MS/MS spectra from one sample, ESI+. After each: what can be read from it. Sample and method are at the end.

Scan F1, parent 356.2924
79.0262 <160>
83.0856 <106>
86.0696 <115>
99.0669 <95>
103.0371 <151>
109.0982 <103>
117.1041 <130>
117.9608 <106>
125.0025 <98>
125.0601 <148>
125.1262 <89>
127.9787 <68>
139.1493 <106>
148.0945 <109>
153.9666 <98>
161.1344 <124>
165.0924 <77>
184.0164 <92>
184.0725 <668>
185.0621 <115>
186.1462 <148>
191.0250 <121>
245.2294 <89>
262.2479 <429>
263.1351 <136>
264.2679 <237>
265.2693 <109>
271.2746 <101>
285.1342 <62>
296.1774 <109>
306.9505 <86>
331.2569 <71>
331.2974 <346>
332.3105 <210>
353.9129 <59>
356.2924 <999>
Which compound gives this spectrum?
By mass alone: 125.0601 C7H9O2+, 83.0856 C6H11+. Formula: undetermined. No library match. Retention time: 9.4 min.

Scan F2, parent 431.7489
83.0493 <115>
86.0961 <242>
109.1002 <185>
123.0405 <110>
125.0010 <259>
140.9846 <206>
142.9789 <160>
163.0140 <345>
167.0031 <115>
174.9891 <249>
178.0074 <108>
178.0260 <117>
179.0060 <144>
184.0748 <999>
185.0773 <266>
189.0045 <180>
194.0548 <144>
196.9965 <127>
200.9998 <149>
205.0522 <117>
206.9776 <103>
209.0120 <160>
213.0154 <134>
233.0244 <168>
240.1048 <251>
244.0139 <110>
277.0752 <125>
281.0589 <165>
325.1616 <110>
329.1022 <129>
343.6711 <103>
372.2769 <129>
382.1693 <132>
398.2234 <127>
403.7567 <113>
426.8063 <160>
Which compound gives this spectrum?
By mass alone: 86.0961 C5H12N+, 83.0493 C5H7O+. Formula: undetermined. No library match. Retention time: 10.1 min.

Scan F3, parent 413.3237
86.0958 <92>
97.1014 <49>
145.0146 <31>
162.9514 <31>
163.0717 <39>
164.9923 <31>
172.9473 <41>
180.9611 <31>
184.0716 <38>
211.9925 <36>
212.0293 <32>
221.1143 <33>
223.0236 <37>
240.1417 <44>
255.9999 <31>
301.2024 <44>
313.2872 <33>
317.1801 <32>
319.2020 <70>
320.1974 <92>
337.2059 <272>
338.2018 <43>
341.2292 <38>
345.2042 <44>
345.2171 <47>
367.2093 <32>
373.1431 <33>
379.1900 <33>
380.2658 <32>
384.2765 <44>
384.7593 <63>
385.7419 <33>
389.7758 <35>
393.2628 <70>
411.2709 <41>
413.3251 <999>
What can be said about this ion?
By mass alone: 97.1014 C7H13+, 86.0958 C5H12N+. Formula: undetermined. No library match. Retention time: 10.0 min.

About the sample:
Mass spectrometer: maXis 4G
Run type: blank
Project: Nobel twin study blood plasma
MassIVE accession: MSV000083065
